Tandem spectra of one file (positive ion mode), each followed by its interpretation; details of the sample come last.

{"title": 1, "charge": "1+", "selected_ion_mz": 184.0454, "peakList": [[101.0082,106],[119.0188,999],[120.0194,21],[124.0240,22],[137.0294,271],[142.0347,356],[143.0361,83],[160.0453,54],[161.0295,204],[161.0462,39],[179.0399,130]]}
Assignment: Likely magnesium adduct ion: MgC6H10NO4+. Estimated probability 0.63. RT = 0.6 min

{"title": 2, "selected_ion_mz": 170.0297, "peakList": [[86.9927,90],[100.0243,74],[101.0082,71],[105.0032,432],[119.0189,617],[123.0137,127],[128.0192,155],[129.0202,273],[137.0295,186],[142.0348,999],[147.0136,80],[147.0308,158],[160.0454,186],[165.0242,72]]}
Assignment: Neutral losses: CO to 142.0348, C2H2O to 128.0192. RT = 0.6 min

{"title": 3, "charge": "1+", "selected_ion_mz": 232.9993, "peakList": [[128.0193,18],[134.9987,14,"C4H4N2NaS+ (loss of C4H2O3)"],[162.9939,55,"C5H4N2NaOS+ (loss of C3H2O2)"],[177.0096,21,"C6H6N2NaOS+ (loss of C2O2)"],[186.9825,18],[189.0095,55,"C7H6N2NaOS+ (loss of CO2)"],[196.9769,10],[197.9919,19],[205.0045,99,"C7H6N2NaO2S+ (loss of CO)"],[209.9901,49],[214.9886,116],[218.9834,12,"C7H4N2NaO3S+ (loss of CH2)"],[228.0007,11],[232.9995,999,"C8H6N2NaO3S+ (precursor)"]]}
Assignment: Best ion formula, uncertain: C8H6N2NaO3S+. Estimated probability 0.85. RT = 0.6 min

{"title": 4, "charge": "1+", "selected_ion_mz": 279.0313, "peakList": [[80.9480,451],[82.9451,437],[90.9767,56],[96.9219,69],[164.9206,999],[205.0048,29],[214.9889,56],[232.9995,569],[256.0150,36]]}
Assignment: Reads as inorganic or metal-containing ion. Estimated probability 0.65. RT = 0.6 min

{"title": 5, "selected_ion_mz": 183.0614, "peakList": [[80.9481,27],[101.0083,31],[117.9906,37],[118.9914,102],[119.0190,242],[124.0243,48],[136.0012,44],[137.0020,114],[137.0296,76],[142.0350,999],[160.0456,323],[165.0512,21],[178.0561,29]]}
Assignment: Likely magnesium adduct ion: MgC6H11N2O3+. Estimated probability 0.91. RT = 0.6 min

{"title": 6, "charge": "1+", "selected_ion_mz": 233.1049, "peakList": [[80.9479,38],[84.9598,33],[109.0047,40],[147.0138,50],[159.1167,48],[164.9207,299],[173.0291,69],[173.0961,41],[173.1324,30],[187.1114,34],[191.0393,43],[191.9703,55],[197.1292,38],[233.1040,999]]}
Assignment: Neutral losses: HCl to 197.1292. Small ions: 159.1167 C12H15+. RT = 0.8 min

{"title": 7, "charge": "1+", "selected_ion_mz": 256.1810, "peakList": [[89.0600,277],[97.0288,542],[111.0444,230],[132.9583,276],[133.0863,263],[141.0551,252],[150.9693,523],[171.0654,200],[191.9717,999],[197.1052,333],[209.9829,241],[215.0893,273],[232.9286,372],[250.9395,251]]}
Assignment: No confident match or formula. RT = 1.0 min

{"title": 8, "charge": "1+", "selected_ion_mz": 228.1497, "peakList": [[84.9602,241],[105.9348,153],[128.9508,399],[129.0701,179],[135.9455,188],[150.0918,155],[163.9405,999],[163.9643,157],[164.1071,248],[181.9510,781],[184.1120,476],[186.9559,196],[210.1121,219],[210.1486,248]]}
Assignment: Best ion formula, uncertain: C14H18N3+. The call may need more than this one scan. RT = 1.2 min

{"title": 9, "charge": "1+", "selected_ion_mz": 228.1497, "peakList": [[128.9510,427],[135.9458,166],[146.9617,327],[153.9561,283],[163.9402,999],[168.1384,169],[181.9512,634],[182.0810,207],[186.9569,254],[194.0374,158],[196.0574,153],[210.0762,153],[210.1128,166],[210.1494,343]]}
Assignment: No confident match or formula. RT = 1.8 min

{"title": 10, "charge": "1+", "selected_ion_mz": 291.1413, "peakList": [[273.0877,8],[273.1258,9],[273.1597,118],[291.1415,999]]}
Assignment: The ion is C11H24NaO7+. This ion alone may not settle the call. RT = 2.2 min

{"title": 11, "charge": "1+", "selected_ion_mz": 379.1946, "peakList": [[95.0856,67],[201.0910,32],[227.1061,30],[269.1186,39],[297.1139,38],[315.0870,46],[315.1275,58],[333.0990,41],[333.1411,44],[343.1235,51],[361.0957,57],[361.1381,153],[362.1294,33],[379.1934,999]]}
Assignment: Best ion formula, uncertain: C15H32NaO9+. This ion alone may not settle the call. RT = 3.3 min

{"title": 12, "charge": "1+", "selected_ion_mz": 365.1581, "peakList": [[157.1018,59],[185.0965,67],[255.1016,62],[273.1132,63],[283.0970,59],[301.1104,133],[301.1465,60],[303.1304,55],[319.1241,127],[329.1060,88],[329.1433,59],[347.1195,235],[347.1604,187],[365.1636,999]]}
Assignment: Unassigned. RT = 3.4 min

{"title": 13, "charge": "1+", "selected_ion_mz": 401.2383, "peakList": [[83.0493,999,"C5H7O+"],[87.0442,188,"C4H7O2+"],[89.0598,345,"C4H9O2+"],[109.0648,172,"C7H9O+"],[115.0757,68,"C6H11O2+"],[127.0755,687,"C7H11O2+"],[133.0859,308,"C6H13O3+"],[171.1021,80,"C9H15O3+"],[215.1281,79,"C11H19O4+ (loss of C6H18O6)"],[319.1171,110],[337.1287,84],[347.1127,86],[366.1245,147],[401.2397,131,"C17H37O10+ (precursor)"]]}
Assignment: Likely formula C17H36O10 ([M+H]+, ion C17H37O10+). This scan alone may not settle the call. Estimated probability 0.90. RT = 3.6 min

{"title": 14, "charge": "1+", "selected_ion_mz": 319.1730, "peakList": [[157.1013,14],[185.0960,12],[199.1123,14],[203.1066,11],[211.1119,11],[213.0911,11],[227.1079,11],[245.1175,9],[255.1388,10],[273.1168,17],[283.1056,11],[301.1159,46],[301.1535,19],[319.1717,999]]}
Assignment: The ion is C13H28NaO7+. This ion alone may not settle the call. RT = 3.8 min

{"title": 15, "selected_ion_mz": 563.3389, "peakList": [[87.0441,93,"C4H7O2+"],[88.0394,126,"C3H6NO2+"],[89.0598,999,"C4H9O2+"],[90.0630,28],[131.0709,22],[133.0859,744,"C6H13O3+"],[134.0897,36],[175.0976,23],[177.1121,226,"C8H17O4+"],[221.1381,29],[283.1743,28],[459.2802,42,"C20H43O11+ (loss of C3H8N2O2)"],[460.2838,144],[503.3080,245]]}
Assignment: Likely formula C23H47NO13 ([M+NH4]+, ion C23H51N2O13+). Estimated probability 0.86. RT = 4.5 min.
Possible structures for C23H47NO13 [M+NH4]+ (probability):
  NC(=O)OCCOCCOCCOCCOCCOCCOCCOCCOCCOCCOCCO (in silico): 0.21
  something else: 0.79

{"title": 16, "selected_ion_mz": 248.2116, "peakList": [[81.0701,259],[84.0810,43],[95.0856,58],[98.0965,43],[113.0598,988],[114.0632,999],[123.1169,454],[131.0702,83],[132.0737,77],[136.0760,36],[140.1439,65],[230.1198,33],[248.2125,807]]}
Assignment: Best ion formula, uncertain: C15H26N3+. This scan alone may not settle the call. Some main peaks are unassigned, so the spectrum may be mixed. RT = 6.0 min

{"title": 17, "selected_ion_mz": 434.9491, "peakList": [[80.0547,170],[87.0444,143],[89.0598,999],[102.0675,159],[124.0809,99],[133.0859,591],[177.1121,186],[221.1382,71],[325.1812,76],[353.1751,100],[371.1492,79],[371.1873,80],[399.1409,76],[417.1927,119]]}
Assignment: Small ions: 133.0859 C6H13O3+, 89.0598 C4H9O2+, 87.0444 C4H7O2+. Commonly read as 133.0859 (polyethylene glycol unit), 89.0598 (polyethylene glycol unit), though other structures fit. RT = 6.0 min

{"title": 18, "charge": "1+", "selected_ion_mz": 170.1539, "peakList": [[83.0857,111,"C6H11+ (loss of C4H9NO)"],[88.0758,999,"C4H10NO+ (loss of C6H10)"],[170.1541,815,"C10H20NO+ (precursor)"]]}
Assignment: Likely formula C10H19NO ([M+H]+, ion C10H20NO+). Estimated probability 0.76. RT = 6.6 min

{"title": 19, "charge": "1+", "selected_ion_mz": 277.1282, "peakList": [[95.0856,37],[97.0648,53,"C6H9O+ (loss of C6H12O6)"],[105.0182,65,"C3H5O4+ (loss of C9H16O3)"],[129.0182,101,"C5H5O4+ (loss of C7H16O3)"],[133.0495,148,"C5H9O4+ (loss of C7H12O3)"],[157.0497,999,"C7H9O4+ (loss of C5H12O3)"],[161.0964,42,"C11H13O+ (loss of CH8O6)"],[171.1166,38],[213.1277,54],[217.1227,39],[230.9573,48],[231.1376,87],[259.1330,103],[259.1685,64]]}
Assignment: [M+H]+ of C12H20O7; best candidate, uncertain: Triethyl citrate, CCOC(=O)CC(O)(CC(=O)OCC)C(=O)OCC. Estimated probability 0.60. RT = 6.9 min.
Possible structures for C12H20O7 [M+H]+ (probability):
  Triethyl citrate, CCOC(=O)CC(O)(CC(=O)OCC)C(=O)OCC: 0.60
  something else: 0.40

{"title": 20, "charge": "1+", "selected_ion_mz": 265.1046, "peakList": [[105.0701,104,"C8H9+ (loss of C4H9NaO5)"],[119.0856,152,"C9H11+ (loss of C3H7NaO5)"],[123.0808,102,"C8H11O+ (loss of C4H7NaO4)"],[133.1011,112,"C10H13+ (loss of C2H5NaO5)"],[159.1171,148],[161.0961,112,"C11H13O+ (loss of CH5NaO4)"],[173.1325,145],[177.1277,120],[201.1272,144],[205.1221,168],[219.1384,242],[247.1331,266],[247.1693,153],[265.1052,999,"C12H18NaO5+ (precursor)"]]}
Assignment: Likely formula C12H18O5 ([M+Na]+, ion C12H18NaO5+). Estimated probability 0.83. RT = 7.0 min

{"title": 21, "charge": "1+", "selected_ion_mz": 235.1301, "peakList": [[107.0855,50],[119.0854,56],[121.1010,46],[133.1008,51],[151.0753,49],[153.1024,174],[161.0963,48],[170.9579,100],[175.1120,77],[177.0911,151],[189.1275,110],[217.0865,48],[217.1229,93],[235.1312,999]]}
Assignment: The ion is C12H20NaO3+. This ion alone may not settle the call. RT = 7.2 min

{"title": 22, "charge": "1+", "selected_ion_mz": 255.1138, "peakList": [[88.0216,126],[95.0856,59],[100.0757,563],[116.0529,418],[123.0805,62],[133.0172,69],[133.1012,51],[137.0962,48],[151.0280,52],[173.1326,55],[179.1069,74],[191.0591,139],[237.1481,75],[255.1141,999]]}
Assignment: Small ions: 173.1326 C13H17+, 137.0962 C9H13O+, 133.1012 C10H13+, 123.0805 C8H11O+, 100.0757 C5H10NO+, 95.0856 C7H11+. RT = 7.3 min

{"title": 23, "charge": "1+", "selected_ion_mz": 392.1916, "peakList": [[95.0854,26],[99.0441,999,"C5H7O2+"],[149.0235,158,"C8H5O3+"],[150.0266,75],[188.1437,45,"C13H18N+"],[202.1599,28],[229.1223,35],[262.1140,47],[311.1638,33],[329.1765,45],[346.0635,28],[357.1342,27],[357.1693,83],[375.1811,122]]}
Assignment: Best ion formula, uncertain: C17H30NO9+. The call may need more than this one scan. Estimated probability 0.70. RT = 7.3 min

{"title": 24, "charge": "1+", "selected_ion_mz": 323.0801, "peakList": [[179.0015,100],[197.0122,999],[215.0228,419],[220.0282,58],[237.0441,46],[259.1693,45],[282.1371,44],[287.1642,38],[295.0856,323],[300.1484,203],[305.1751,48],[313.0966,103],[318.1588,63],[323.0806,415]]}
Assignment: Reads as metal adduct ion. This scan alone may not settle the call. Estimated probability 0.69. RT = 7.4 min

{"title": 25, "charge": "1+", "selected_ion_mz": 504.2930, "peakList": [[92.0524,24],[107.0857,31],[261.1099,999,"C13H18NaO4+"],[262.1132,101],[266.1731,858,"C13H25NNaO3+"],[441.2231,45]]}
Assignment: Best ion formula, uncertain: C26H43NNaO7+. Estimated probability 0.61. RT = 7.4 min

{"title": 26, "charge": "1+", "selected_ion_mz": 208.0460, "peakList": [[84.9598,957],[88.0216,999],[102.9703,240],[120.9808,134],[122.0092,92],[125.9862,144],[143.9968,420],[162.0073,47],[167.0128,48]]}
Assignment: Likely formula C7H13NO2S2 ([M+H]+, ion C7H14NO2S2+). Some main peaks are unassigned, so the spectrum may be mixed. RT = 7.5 min

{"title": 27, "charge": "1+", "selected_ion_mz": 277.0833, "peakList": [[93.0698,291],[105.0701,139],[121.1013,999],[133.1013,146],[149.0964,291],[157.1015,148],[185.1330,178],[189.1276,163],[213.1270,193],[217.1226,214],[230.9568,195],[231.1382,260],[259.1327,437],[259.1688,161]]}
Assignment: Small ions: 157.1015 C12H13+, 149.0964 C10H13O+, 133.1013 C10H13+, 121.1013 C9H13+, 105.0701 C8H9+, 93.0698 C7H9+. RT = 7.5 min

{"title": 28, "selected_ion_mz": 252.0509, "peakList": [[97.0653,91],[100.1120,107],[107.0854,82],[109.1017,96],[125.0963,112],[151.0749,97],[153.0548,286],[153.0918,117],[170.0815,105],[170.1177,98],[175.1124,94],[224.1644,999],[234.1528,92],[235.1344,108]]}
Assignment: Small ions: 153.0548 C8H9O3+. RT = 7.6 min

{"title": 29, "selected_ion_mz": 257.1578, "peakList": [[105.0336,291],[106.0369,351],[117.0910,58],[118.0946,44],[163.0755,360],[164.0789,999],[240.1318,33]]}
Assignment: The ion is C13H22NO4+. The selected precursor is its M+1 isotope peak. RT = 7.6 min

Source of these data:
Source given for the study: environmental samples
MS platform: Q Exactive
Sample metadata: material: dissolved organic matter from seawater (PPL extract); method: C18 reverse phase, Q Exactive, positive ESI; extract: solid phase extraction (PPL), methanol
Project: Lab ETNP 2017 and 2018
